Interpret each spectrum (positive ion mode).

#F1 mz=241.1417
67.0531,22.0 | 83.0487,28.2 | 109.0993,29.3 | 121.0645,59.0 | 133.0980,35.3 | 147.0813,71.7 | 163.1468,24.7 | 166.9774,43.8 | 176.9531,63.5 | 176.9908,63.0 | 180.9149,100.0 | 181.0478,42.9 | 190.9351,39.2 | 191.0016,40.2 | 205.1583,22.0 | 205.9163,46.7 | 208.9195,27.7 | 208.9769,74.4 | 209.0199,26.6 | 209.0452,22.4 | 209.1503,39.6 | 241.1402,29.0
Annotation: Mass differences fit C5H8O4 to 109.0993. No confident formula. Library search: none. RT 13.7 min.

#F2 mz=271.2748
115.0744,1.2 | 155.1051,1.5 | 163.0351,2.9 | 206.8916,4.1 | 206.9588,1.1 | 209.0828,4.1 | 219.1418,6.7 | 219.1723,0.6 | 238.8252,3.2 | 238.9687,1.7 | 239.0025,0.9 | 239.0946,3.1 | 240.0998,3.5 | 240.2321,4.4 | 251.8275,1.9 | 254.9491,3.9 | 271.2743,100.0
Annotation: Ion formula probably C16H35N2O+. This scan alone may not settle the call. RT 14.0 min.

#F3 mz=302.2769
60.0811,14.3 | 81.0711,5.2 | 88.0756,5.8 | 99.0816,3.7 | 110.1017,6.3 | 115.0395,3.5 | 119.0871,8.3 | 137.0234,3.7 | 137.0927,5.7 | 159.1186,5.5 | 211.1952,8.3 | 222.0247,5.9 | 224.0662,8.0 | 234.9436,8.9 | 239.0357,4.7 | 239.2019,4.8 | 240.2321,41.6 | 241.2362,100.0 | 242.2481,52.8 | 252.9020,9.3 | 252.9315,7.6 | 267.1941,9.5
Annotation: No confident formula. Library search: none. RT 14.1 min.

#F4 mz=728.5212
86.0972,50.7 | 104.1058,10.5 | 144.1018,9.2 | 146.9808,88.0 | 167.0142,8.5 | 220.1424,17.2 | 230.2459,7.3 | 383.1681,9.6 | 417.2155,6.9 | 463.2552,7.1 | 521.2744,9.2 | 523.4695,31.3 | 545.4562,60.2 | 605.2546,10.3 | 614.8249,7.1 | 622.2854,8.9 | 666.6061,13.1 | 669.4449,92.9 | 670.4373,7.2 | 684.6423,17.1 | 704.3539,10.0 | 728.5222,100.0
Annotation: Ion formula C38H76NNaO8P+; adduct and structure open. RT 14.1 min.

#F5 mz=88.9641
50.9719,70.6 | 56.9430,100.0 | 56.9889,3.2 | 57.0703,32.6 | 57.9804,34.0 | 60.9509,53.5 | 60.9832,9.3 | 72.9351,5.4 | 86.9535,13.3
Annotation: Reads as inorganic or metal-containing ion. RT 14.3 min.

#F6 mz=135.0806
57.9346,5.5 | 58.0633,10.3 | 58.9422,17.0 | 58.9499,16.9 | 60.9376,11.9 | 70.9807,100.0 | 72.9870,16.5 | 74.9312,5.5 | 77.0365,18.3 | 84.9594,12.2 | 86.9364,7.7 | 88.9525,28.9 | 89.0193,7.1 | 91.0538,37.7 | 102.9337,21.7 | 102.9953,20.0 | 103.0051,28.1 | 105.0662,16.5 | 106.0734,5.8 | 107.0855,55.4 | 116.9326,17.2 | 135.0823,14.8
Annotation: Ion formula probably C9H11O+. Much of the strong signal is not assigned to this ion. RT 14.5 min.

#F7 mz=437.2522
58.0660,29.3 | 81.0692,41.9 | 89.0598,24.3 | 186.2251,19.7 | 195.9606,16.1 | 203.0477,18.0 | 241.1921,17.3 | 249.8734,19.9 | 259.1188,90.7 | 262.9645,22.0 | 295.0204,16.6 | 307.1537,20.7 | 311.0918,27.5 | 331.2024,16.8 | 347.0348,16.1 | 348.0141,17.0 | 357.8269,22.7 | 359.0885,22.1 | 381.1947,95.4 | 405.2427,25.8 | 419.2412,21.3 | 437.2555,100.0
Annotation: Mass differences fit H2O to 419.2412. No confident formula. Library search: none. RT 14.8 min.

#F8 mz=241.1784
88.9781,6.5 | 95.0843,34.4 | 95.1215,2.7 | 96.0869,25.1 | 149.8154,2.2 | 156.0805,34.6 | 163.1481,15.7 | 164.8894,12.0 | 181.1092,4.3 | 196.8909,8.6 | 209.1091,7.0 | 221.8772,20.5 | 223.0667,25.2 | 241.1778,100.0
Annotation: No confident formula. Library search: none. RT 14.9 min.

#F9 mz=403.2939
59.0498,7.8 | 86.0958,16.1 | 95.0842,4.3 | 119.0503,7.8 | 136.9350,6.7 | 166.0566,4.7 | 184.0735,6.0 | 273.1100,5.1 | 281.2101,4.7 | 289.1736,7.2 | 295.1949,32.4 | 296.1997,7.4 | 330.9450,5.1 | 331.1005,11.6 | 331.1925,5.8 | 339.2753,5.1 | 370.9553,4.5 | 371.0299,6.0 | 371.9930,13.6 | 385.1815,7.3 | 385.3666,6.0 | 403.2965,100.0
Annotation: No confident formula. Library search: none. RT 14.9 min.

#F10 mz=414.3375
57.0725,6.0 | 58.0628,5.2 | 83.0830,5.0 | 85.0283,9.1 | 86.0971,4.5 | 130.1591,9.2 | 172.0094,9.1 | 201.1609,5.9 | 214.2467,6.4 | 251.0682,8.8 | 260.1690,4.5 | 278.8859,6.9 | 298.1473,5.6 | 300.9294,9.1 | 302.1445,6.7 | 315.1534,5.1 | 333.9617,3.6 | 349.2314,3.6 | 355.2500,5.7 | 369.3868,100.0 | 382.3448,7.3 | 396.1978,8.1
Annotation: No confident formula. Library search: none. RT 15.1 min.

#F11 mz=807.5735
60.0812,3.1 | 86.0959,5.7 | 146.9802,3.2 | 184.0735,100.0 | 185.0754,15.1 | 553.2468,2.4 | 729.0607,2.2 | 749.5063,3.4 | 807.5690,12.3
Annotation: Tentatively the lipid PC 38:6 (C46H80NO8P, [M+H]+). The selected precursor is its M+1 isotope peak. RT 15.5 min.

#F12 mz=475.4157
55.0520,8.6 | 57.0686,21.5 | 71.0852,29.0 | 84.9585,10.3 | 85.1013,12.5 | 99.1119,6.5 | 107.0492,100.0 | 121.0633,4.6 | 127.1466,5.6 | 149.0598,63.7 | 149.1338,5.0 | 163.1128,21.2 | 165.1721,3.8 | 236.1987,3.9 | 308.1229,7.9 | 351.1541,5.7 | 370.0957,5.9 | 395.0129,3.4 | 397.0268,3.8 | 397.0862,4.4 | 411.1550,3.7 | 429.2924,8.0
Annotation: No confident formula. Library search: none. RT 15.6 min.

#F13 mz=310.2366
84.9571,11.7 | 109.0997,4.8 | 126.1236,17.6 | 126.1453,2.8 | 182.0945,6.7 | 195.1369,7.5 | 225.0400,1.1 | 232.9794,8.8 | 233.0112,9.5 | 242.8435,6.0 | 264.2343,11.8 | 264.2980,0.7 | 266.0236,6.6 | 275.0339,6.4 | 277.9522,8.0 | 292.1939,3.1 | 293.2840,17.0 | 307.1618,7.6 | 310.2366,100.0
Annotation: Ion formula C16H33NNaO3+; adduct and structure open. Another ion of the same compound would help confirm this. RT 15.7 min.

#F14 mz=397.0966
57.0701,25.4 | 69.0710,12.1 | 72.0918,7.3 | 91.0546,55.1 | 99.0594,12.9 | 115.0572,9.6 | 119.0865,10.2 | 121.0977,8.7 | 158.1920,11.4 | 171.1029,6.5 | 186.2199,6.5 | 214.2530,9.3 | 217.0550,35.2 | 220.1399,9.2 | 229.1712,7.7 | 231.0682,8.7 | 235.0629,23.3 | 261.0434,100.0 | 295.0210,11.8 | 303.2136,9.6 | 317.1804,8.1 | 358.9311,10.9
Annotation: No confident formula. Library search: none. RT 15.7 min.

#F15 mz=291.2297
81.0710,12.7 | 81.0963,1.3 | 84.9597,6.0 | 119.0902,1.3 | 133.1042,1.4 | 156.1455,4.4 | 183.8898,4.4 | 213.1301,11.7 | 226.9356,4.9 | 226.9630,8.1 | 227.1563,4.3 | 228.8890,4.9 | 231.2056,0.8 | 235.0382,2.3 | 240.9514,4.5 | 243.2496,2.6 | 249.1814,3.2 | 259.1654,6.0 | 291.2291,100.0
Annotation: Ion formula probably C17H32NaO2+. Another ion of the same compound would help confirm this. RT 15.8 min.

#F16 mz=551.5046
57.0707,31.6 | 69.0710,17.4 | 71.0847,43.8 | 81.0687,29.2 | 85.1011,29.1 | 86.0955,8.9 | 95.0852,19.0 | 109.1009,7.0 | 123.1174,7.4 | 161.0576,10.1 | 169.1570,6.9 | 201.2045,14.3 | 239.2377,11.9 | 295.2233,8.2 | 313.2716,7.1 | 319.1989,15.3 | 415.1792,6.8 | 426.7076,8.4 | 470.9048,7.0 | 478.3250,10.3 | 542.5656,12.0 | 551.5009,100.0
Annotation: No confident formula. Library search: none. RT 15.9 min.

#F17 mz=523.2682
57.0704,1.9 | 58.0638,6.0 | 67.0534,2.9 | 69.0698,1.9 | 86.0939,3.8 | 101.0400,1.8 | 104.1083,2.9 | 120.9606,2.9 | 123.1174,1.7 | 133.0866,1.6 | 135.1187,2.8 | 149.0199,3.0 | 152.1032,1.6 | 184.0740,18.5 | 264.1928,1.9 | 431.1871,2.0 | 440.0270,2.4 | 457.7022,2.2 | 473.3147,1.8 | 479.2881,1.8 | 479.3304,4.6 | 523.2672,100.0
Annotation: No confident formula. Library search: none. RT 16.4 min.

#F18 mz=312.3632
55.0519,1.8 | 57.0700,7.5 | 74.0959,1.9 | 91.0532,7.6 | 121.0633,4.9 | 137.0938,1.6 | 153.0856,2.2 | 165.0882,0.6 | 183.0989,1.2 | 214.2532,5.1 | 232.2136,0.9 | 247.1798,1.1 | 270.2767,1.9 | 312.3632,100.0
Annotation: Ion formula probably C21H46N+. RT 16.4 min.

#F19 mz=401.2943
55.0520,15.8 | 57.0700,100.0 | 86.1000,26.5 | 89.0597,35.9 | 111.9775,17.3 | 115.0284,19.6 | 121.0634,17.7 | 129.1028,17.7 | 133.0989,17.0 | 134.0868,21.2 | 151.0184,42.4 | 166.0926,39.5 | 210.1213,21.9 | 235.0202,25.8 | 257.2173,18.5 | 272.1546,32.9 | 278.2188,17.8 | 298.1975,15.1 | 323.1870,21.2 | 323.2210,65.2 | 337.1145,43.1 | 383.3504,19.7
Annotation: No confident formula. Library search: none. RT 16.6 min.

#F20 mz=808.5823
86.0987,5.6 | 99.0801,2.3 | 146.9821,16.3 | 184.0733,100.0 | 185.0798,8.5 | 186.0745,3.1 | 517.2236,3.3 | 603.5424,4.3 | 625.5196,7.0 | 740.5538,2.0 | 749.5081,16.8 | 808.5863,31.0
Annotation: Mass differences fit C3H9N to 749.5081. No confident formula. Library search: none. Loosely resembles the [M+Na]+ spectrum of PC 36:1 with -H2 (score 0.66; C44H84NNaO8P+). RT 16.6 min.

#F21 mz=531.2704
87.0984,6.9 | 108.0802,10.1 | 109.1005,8.9 "C8H13+" | 119.0839,8.3 | 149.0578,6.3 "C7H10NaO2+" | 176.9928,7.2 "C3H7NaO5P+" | 195.0040,100.0 "C3H9NaO6P+" | 217.1911,5.7 | 218.1597,5.5 | 251.0263,5.0 | 260.1743,4.3 | 269.0394,7.0 | 337.2735,13.9 "C21H37O3+" | 377.2616,8.4 | 387.8543,5.8 | 439.2169,13.6 | 457.2308,9.3 | 467.3020,8.6 | 468.2489,7.7 | 487.3667,4.2 | 513.2548,14.7 | 531.2698,94.2 "precursor"
Annotation: Ion formula probably C24H45NaO9P+. Class: Glycerophospholipids. RT 16.8 min.

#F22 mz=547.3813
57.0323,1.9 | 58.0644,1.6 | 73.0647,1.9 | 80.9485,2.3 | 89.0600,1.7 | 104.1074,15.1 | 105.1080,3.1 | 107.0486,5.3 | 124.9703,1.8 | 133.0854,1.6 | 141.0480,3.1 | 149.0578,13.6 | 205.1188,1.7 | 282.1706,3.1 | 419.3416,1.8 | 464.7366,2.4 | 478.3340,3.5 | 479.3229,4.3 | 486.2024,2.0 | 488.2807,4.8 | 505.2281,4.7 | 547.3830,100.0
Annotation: No confident formula. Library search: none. RT 17.1 min.

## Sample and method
Organism: Mus musculus
Acquired on: 6545 Q-TOF LC/MS
Sample: treatment: no ARDS, untreated; material: bronchoalveolar lavage fluid; latitude and longitude as deposited: 40.00 N, 83.02 W; health: healthy; extract: chloroform-methanol-water (1:3:1)
Project: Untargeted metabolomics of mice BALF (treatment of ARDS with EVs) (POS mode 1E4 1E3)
